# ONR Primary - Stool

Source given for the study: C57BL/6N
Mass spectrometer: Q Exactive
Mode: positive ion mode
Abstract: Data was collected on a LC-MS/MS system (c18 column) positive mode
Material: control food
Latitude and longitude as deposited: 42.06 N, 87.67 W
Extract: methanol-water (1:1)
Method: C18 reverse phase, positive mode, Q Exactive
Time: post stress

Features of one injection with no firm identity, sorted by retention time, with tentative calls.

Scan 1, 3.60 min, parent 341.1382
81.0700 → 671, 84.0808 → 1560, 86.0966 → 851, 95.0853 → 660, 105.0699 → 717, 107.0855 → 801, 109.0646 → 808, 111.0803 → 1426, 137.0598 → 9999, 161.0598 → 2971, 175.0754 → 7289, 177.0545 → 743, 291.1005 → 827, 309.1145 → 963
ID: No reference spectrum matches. Ranked ion formulas (unconfirmed): C12H25N2O7S+, score 0.21. Low-mass fragments fit 111.0803 C7H11O+, 109.0646 C7H9O+, 107.0855 C8H11+, 86.0966 C5H12N+, 84.0808 C5H10N+. Commonly read as 84.0808 (lysine or pipecolate immonium), though other structures fit.

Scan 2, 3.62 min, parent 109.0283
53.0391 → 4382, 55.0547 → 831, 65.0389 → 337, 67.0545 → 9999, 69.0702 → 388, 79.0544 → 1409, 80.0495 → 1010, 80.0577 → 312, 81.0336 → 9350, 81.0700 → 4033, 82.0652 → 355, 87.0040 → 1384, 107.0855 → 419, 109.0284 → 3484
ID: Ion formula C6H5O2+; adduct and structure open.

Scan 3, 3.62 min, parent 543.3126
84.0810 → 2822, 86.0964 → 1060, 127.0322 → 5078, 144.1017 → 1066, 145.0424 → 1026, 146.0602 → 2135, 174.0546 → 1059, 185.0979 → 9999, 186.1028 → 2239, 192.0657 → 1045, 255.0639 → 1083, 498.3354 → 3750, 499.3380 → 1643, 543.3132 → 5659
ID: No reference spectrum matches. No confident formula. Low-mass fragments fit 144.1017 C7H14NO2+, 86.0964 C5H12N+, 84.0810 C5H10N+. Commonly read as 84.0810 (lysine or pipecolate immonium), though other structures fit.

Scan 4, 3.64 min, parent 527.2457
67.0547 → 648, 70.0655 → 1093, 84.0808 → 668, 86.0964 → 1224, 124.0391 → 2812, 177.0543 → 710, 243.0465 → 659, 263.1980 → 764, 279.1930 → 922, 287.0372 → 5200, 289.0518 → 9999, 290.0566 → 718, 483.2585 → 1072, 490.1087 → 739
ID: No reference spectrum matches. No confident formula. Low-mass fragments fit 124.0391 C6H6NO2+, 86.0964 C5H12N+, 84.0808 C5H10N+, 70.0655 C4H8N+, 67.0547 C5H7+.

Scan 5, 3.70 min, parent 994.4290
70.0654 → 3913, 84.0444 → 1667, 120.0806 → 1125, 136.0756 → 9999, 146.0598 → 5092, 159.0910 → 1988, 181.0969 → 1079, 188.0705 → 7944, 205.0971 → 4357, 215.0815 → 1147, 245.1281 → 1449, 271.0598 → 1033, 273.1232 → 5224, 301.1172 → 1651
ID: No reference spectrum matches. No confident formula. Low-mass fragments fit 159.0910 C10H11N2+, 136.0756 C8H10NO+, 120.0806 C8H10N+, 84.0444 C4H6NO+, 70.0654 C4H8N+. Commonly read as 159.0910 (tryptophan immonium), 136.0756 (tyrosine immonium), 84.0444 (glutamate or glutamine fragment), though other structures fit.

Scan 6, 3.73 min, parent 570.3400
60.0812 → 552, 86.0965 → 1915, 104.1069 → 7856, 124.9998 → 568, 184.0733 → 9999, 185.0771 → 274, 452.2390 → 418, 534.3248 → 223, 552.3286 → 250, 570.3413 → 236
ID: Assigned ions: 452.2390 C20H39NO8P+, 184.0733 C5H15NO4P+, 124.9998 C2H6O4P+, 104.1069 C5H14NO+, 86.0965 C5H12N+, 60.0812 C3H10N+. A weak lead: LPC 18:1;O3, C26H52NO10P, [M+H]+.

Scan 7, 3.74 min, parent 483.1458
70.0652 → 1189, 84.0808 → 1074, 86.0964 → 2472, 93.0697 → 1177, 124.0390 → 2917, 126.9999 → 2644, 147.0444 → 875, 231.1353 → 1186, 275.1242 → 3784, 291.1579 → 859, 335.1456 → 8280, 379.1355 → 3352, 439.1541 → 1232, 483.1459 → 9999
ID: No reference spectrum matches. No confident formula. Low-mass fragments fit 124.0390 C6H6NO2+, 93.0697 C7H9+, 86.0964 C5H12N+, 84.0808 C5H10N+, 70.0652 C4H8N+. Commonly read as 86.0964 (leucine or isoleucine immonium), though other structures fit.

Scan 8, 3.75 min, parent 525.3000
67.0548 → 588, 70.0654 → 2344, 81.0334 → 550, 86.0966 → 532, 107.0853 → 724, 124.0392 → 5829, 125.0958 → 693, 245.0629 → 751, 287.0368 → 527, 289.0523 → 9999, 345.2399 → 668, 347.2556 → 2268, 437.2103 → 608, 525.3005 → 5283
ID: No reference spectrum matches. No confident formula. Low-mass fragments fit 125.0958 C8H13O+, 124.0392 C6H6NO2+, 107.0853 C8H11+, 70.0654 C4H8N+, 67.0548 C5H7+. Commonly read as 70.0654 (proline immonium), though other structures fit.
